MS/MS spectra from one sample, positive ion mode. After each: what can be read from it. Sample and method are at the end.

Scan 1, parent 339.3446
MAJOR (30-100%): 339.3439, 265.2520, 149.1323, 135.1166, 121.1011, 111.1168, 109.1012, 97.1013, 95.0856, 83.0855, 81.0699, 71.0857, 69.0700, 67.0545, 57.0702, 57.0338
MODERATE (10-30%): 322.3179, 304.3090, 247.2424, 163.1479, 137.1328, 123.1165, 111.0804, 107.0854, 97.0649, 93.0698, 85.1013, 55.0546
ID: Ion formula probably C22H44NO+. What was isolated is the M+1 isotope of that ion.

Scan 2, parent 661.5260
MAJOR (30-100%): 520.5096 [C34H66NO2+], 502.4973 [C34H64NO+], 264.2701
MINOR (0-10%): 426.7302, 280.2639 [C18H34NO+], 88.0037
ID: Likely the lipid PE-Cer 34:1;O2 (C36H73N2O6P, [M+H]+).

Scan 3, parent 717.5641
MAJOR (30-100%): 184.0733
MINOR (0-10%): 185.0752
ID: Likely the lipid PC O-32:2 (C40H78NO7P, [M+H]+). What was isolated is the M+1 isotope of that ion.

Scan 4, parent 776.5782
MAJOR (30-100%): 184.0733 [C5H15NO4P+]
MINOR (0-10%): 776.5823 [C42H83NO9P+ precursor]
ID: Likely the lipid PC 34:1;O (C42H82NO9P, [M+H]+).

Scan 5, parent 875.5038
MAJOR (30-100%): 298.9921 [C6H13KO9P+]
MODERATE (10-30%): 867.1968, 661.9015, 586.9724, 578.3734, 242.9171, 138.1022, 75.9783
ID: Likely the lipid PI 34:1 (C43H81O13P, [M+K]+). This ion alone may not settle the call.

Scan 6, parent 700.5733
MAJOR (30-100%): 264.2683 [C18H34N+]
MODERATE (10-30%): 593.5015 [C36H67NO5+•], 214.0311, 66.0256
ID: Likely the lipid HexCer 34:1;O2 (C40H77NO8, [M+H]+).

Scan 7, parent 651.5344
MAJOR (30-100%): 651.5322 [C43H71O4+ precursor], 95.0855 [C7H11+], 81.0698 [C6H9+]
MODERATE (10-30%): 131.0860 [C10H11+], 109.1012 [C8H13+], 105.0700 [C8H9+], 93.0702 [C7H9+], 91.0542 [C7H7+], 85.1011 [C6H13+], 79.0544 [C6H7+], 71.0858 [C5H11+], 67.0546 [C5H7+]
MINOR (0-10%): 593.8549, 540.2600, 539.8026, 341.3035, 207.8232, 173.1751, 173.1334 [C13H17+], 145.1016 [C11H13+], 119.0860 [C9H11+], 117.0701 [C9H9+], 114.9709, 104.9429, 69.0704 [C5H9+], 63.9108, 57.0702 [C4H9+], 55.0544 [C4H7+]
ID: Ion formula probably C43H71O4+.

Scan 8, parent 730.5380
MAJOR (30-100%): 184.0732 [C5H15NO4P+]
ID: Composition C40H77NO8P+; not identified further. Class: Glycerophospholipids.

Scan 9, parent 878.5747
MAJOR (30-100%): 601.5194 [C39H69O4+]
MODERATE (10-30%): 413.3341, 370.0964, 313.2755 [C22H35N+•]
ID: Ion formula probably C45H85NO13P+.

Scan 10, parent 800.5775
MAJOR (30-100%): 184.0733 [C5H15NO4P+]
ID: Ion formula probably C44H83NO9P+. This scan alone may not settle the call.

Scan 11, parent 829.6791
MAJOR (30-100%): 184.0733 [C5H15NO4P+]
ID: Ion formula probably C47H94N2O7P+.

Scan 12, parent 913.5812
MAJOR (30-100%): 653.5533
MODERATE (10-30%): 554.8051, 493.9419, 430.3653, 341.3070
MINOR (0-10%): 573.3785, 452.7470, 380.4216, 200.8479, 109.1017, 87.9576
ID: Ion formula probably C49H86O13P+.

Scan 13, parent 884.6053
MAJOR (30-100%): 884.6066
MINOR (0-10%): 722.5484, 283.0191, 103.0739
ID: Composition C46H87NNaO13+; not identified further. This ion alone may not settle the call.

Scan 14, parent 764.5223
MAJOR (30-100%): 623.5035 [C41H67O4+], 184.0732 [C5H15NO4P+]
MINOR (0-10%): 339.2891 [C21H39O3+], 179.9098
ID: Ion formula probably C43H75NO8P+. Class: Glycerophospholipids.

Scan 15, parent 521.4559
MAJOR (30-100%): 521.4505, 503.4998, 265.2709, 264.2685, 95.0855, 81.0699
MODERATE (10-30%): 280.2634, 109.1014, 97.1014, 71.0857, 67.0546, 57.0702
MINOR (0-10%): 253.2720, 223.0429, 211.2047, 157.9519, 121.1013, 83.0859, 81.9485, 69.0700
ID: Small ions: 121.1013 C9H13+, 109.1014 C8H13+, 97.1014 C7H13+, 95.0855 C7H11+, 83.0859 C6H11+, 81.0699 C6H9+, 71.0857 C5H11+, 69.0700 C5H9+, 67.0546 C5H7+, 57.0702 C4H9+.

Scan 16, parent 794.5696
MAJOR (30-100%): 184.0732 [C5H15NO4P+]
ID: Ion formula probably C45H81NO8P+. Class: Glycerophospholipids.

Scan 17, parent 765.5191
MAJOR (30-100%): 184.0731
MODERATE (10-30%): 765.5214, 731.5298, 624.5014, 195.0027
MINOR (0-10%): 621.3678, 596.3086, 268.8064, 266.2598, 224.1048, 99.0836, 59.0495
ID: Precursor loses H2S to 731.5298, C2H8NO4P to 624.5014. Small ions: 59.0495 C3H7O+.

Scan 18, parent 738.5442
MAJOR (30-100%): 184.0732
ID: Ion formula probably C40H78NNaO7P+. Class: Glycerophospholipids. This ion alone may not settle the call.

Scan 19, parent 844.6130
MAJOR (30-100%): 264.2686 [C18H34N+]
MODERATE (10-30%): 844.6081 [C46H86NO12+ precursor], 520.5096 [C34H66NO2+], 502.4973 [C34H64NO+]
MINOR (0-10%): 682.5541, 504.5129 [C34H66NO+], 282.2799 [C18H36NO+], 252.2696
ID: Likely the lipid Hex2Cer 34:1;O2 (C46H87NO13, [M+H-H2O]+).

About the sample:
Sample origin: Homo sapiens
Acquired on: Thermo Q Exactive Orbitrap
Preparation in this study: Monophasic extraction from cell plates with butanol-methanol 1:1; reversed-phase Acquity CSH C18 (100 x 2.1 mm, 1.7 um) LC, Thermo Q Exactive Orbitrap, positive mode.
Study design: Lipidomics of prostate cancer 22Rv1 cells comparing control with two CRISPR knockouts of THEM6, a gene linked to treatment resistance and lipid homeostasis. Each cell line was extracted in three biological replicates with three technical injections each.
Genotype: THEM6 knockout 1 (CRISPR)
Strain: 22Rv1
Extract: butanol-methanol 1:1
Material: prostate cancer cells
Title: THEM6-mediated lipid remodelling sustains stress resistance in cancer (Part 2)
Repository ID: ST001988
